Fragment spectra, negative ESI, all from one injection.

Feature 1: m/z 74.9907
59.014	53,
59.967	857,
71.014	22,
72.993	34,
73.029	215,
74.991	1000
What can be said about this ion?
C2H3OS-; most likely C2H4OS as [M-H]-. No structure assigned. The spectrum may be mixed. Eluted at 22.4 min. Collision energy 40.
Structure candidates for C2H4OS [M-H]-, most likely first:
- 55% Thioacetic acid, CC(=O)S
- 45% not listed

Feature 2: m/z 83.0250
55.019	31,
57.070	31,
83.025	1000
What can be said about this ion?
The ion is C3H3N2O-. A better scan would help confirm this. Eluted at 22.4 min. Collision energy 40.

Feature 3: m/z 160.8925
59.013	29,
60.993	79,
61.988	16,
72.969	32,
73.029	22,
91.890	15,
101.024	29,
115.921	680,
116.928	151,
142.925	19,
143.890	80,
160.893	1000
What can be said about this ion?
Likely inorganic or metal-containing ion. Eluted at 22.4 min. Collision energy 40.

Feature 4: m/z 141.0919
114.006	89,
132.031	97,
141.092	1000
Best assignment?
The ion is C8H13O2-. May be an in-source fragment. Eluted at 22.4 min. Collision energy 40.

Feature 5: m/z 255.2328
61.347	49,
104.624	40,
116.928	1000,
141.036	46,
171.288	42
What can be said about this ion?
The ion is C16H31O2-. A better scan would help confirm this. Much of the strong signal is not assigned to this ion. Eluted at 22.4 min. Collision energy 40.

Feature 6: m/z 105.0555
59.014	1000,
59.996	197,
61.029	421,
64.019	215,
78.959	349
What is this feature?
Mass differences fit C2H6O to 59.014. Small ions: 61.029 C2H5O2-, 59.014 C2H3O2-. Eluted at 22.4 min. Collision energy 40.

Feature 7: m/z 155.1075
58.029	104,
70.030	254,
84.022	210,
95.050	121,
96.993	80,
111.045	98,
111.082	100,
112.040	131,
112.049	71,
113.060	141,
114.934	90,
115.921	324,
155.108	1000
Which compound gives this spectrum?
C9H15O2-; most likely C9H16O2 as [M-H]-. No structure assigned. The spectrum may be mixed. Eluted at 22.5 min. Collision energy 40.

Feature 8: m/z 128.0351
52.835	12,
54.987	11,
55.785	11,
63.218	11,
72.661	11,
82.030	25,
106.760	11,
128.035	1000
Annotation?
The ion is C5H6NO3-. A better scan would help confirm this. Eluted at 22.5 min. Collision energy 40.

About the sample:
Acquired on: Thermo Q Exactive HF-X Orbitrap
Method: data-dependent MS/MS, negative mode
Run type: pooled QC
This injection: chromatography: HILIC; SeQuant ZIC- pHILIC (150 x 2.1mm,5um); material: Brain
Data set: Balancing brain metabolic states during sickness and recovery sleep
